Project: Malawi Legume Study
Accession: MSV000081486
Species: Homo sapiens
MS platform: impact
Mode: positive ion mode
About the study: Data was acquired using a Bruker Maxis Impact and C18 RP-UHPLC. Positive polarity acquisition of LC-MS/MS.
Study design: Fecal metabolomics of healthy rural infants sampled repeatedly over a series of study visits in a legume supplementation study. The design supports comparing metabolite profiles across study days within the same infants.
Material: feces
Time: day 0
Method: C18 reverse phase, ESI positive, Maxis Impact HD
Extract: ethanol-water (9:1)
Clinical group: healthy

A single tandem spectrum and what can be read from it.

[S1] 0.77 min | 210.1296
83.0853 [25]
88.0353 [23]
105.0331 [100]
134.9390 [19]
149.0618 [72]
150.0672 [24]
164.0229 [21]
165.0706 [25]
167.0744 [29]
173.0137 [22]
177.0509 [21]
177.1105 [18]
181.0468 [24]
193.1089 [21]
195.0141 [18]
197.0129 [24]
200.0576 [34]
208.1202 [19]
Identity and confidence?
Neutral losses: C2H7N to 165.0706. By mass alone: 83.0853 C6H11+. No formula scored well. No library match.
